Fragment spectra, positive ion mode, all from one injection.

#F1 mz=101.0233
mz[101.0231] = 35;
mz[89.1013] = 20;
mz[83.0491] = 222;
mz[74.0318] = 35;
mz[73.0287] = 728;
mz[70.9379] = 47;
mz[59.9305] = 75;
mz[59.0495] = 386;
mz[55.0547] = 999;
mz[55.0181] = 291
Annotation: Composition C4H5O3+; not identified further. Much of the strong signal is not assigned to this ion.

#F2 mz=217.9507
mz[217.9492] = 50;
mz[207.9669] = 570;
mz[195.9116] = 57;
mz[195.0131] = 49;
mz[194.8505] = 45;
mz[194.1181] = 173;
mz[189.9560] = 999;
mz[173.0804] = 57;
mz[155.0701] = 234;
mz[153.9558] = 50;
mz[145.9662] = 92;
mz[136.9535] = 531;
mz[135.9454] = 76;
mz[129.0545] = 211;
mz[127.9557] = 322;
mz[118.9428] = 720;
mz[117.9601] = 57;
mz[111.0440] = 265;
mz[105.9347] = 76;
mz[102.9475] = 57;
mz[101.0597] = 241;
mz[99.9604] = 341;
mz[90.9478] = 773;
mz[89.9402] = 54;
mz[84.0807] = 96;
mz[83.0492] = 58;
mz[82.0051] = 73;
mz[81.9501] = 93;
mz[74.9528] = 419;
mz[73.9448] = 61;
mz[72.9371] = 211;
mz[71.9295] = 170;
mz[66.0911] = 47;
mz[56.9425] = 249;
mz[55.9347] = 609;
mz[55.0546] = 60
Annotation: Reads as inorganic or metal-containing ion.

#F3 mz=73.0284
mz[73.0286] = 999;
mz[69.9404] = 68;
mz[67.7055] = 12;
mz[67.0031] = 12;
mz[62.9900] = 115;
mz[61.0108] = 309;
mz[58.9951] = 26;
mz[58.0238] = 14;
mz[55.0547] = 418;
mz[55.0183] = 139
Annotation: Tentative composition C3H5O2+.

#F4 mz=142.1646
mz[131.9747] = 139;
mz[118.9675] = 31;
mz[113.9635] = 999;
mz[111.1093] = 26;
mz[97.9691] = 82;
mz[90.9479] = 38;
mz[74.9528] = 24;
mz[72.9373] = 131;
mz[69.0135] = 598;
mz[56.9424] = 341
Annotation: Reads as inorganic or metal-containing ion.

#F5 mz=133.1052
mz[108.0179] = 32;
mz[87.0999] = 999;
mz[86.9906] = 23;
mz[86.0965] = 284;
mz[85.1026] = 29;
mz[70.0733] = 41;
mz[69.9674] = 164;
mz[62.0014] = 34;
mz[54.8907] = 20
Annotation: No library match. No confident formula. Losses from the precursor: CH2O2 to 87.0999.

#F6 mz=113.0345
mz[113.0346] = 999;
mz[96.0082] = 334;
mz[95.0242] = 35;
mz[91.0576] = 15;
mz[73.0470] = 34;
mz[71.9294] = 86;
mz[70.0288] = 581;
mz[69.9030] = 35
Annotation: [M+H]+ of C4H4N2O2, probably Uracil, O=c1cc[nH]c(=O)[nH]1. Class: Diazines.
Structure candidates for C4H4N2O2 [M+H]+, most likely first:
Uracil, O=c1cc[nH]c(=O)[nH]1 0.78
none of these 0.22
Peak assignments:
70.0288 C3H4NO+
95.0242 C4H3N2O+
96.0082 C4H2NO2+
113.0346 C4H5N2O2+ (precursor)

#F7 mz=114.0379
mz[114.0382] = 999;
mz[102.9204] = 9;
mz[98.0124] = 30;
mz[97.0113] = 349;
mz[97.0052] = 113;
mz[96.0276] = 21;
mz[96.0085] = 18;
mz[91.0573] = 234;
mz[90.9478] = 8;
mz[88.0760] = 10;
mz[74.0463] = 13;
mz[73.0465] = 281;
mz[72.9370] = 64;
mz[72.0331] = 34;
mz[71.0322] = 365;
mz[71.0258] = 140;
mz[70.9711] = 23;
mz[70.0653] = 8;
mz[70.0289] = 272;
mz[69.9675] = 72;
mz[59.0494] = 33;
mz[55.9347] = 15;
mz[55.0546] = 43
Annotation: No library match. No confident formula. Losses from the precursor: NH3 to 97.0113, HNCO to 71.0322. By mass alone: 55.0546 C4H7+.

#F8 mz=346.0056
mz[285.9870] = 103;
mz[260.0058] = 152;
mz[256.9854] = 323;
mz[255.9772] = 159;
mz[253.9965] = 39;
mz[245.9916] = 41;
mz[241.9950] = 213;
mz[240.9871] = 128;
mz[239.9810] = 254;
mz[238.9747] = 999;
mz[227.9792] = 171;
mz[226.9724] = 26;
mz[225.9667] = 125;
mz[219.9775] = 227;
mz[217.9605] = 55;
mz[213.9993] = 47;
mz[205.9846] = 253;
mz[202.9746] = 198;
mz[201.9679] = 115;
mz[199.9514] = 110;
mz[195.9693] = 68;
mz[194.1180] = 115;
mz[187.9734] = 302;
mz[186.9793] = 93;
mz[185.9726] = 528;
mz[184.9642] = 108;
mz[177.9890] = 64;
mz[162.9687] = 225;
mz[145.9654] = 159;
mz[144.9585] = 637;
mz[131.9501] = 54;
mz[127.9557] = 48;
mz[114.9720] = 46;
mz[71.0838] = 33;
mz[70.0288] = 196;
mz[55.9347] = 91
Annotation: Reads as inorganic or metal-containing ion.

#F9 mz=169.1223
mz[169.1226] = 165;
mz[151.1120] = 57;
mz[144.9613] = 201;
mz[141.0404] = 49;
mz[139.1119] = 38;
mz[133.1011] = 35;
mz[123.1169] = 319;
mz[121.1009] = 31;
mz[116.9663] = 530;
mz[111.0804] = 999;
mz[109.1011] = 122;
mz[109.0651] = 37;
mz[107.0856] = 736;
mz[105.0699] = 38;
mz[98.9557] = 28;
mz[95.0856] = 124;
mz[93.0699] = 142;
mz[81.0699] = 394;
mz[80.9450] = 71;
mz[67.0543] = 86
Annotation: Likely formula C10H16O2 ([M+H]+, ion C10H17O2+).
Peak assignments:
67.0543 C5H7+
81.0699 C6H9+
93.0699 C7H9+
95.0856 C7H11+
107.0856 C8H11+
109.1011 C8H13+
111.0804 C7H11O+
123.1169 C9H15+
151.1120 C10H15O+
169.1226 C10H17O2+ (precursor)

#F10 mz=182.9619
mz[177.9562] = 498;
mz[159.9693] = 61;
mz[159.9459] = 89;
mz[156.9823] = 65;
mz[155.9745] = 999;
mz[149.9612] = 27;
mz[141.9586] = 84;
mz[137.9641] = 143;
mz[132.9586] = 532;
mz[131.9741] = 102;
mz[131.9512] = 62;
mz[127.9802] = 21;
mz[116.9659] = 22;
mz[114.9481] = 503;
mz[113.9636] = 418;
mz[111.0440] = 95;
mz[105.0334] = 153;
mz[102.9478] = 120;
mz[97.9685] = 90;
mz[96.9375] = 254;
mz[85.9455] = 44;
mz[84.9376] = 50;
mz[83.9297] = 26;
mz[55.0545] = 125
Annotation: Reads as inorganic or metal-containing ion.

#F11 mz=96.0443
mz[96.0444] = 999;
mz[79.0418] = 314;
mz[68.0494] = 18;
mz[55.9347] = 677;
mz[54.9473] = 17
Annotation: Likely formula C5H5NO ([M+H]+, ion C5H6NO+).

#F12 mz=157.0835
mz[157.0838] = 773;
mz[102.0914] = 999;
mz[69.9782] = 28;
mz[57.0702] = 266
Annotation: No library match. No confident formula. By mass alone: 57.0702 C4H9+.

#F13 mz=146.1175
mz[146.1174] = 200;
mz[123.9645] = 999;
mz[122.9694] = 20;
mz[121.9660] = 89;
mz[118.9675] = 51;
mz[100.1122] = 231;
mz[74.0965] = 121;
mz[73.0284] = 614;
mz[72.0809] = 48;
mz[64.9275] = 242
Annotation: Composition C7H16NO2+; not identified further. Much of the strong signal is not assigned to this ion.

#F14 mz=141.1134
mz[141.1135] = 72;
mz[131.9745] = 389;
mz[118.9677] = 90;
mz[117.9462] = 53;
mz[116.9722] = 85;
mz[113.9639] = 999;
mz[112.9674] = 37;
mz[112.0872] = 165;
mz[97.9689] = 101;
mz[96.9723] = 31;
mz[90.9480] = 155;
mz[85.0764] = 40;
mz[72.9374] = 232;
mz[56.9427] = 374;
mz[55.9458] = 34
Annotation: Composition C6H13N4+; not identified further. Much of the strong signal is not assigned to this ion.

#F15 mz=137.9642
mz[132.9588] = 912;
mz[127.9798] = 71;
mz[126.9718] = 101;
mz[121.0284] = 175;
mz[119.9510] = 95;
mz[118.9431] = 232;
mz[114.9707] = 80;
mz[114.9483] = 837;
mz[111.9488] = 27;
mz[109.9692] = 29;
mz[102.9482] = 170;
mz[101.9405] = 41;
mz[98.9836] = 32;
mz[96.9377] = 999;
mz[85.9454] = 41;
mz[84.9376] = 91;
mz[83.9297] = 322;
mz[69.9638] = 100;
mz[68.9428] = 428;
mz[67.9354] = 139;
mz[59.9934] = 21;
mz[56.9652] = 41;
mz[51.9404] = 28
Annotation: Reads as inorganic or metal-containing ion.

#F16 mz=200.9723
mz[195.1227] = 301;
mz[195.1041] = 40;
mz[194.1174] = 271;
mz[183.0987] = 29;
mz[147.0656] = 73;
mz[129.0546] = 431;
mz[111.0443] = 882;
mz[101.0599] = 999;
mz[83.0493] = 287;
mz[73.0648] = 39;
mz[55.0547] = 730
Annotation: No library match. No confident formula.
